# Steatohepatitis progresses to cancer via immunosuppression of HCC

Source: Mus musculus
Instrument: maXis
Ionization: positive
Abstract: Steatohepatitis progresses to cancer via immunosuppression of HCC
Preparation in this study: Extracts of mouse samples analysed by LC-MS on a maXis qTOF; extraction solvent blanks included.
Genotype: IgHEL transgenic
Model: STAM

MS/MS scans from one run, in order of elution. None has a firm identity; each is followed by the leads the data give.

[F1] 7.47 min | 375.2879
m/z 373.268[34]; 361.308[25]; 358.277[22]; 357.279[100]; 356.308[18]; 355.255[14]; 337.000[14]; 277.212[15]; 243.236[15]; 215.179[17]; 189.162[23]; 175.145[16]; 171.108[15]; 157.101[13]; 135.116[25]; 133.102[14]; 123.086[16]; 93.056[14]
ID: Ion formula C24H39O3+; adduct and structure open. Some main peaks are unassigned, so the spectrum may be mixed.

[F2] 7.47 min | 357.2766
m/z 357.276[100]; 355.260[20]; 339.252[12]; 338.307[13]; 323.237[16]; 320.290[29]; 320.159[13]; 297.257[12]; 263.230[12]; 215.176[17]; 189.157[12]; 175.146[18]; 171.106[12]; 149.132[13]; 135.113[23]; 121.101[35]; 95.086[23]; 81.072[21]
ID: Ion formula C24H37O2+; adduct and structure open. A better scan would help confirm this.

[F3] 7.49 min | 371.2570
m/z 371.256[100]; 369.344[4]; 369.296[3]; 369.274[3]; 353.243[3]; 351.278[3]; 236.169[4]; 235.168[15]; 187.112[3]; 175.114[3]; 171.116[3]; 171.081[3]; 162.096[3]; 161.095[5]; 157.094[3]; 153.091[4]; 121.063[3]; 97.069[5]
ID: Ion formula C24H35O3+; adduct and structure open. May be an in-source fragment.

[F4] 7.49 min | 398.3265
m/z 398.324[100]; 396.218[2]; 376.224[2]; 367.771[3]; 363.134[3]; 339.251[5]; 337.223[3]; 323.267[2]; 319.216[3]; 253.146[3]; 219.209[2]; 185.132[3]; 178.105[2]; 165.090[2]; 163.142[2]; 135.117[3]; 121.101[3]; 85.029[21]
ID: Best ion formula, uncertain: C23H44NO4+. Likely class: Fatty Acyls.
Annotated peaks: 398.324 = C23H44NO4+ (precursor); 339.251 = C20H35O4+; 219.209 = C16H27+; 185.132 = C14H17+; 165.090 = C10H13O2+; 135.117 = C10H15+; 121.101 = C9H13+; 85.029 = C4H5O2+

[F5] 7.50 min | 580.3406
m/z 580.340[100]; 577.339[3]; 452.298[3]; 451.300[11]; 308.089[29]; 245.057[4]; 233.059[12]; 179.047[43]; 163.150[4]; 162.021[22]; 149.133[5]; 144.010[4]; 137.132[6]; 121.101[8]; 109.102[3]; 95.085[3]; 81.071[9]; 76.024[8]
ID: Tentatively CC(C)=CCCC(C)=CCCC(C)=CCCC(C)=CCSCC(NC(=O)CCC(N)C(=O)O)C(=O)NCC(=O)O or a related isomer (C30H49N3O6S, [M+H]+). Likely class: Carboxylic acids and derivatives.
Ranked candidates for C30H49N3O6S [M+H]+: CC(C)=CCCC(C)=CCCC(C)=CCCC(C)=CCSCC(NC(=O)CCC(N)C(=O)O)C(=O)NCC(=O)O 0.64; CC(C)=CCCC(C)=CCCC(C)=CCCC(C)=CCNC(CCC(=O)NC(CS)C(=O)NCC(=O)O)C(=O)O 0.09; not listed 0.27
Annotated peaks: 580.340 = C30H50N3O6S+ (precursor); 162.021 = C5H8NO3S+; 149.133 = C11H17+; 144.010 = C5H6NO2S+; 137.132 = C10H17+; 121.101 = C9H13+; 109.102 = C8H13+; 95.085 = C7H11+

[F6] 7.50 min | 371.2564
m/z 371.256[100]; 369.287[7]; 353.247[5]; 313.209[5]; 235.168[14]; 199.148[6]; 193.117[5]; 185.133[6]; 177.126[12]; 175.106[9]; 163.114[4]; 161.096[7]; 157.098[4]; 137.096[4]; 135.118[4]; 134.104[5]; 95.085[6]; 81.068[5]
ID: Best ion formula, uncertain: C17H40O6P+. May be an in-source fragment.

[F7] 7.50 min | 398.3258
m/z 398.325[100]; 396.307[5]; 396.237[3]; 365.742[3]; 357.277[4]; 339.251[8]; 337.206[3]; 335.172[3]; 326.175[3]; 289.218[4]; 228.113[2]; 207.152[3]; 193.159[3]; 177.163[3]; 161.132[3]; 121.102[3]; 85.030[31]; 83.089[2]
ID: Ion formula C23H44NO4+; adduct and structure open.

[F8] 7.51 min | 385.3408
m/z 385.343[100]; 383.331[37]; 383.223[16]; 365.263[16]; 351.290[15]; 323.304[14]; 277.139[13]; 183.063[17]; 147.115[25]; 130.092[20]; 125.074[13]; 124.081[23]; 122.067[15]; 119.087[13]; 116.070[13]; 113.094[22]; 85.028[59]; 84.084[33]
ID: Best ion formula, uncertain: C22H45N2O3+. A better scan would help confirm this. Some main peaks are unassigned, so the spectrum may be mixed.
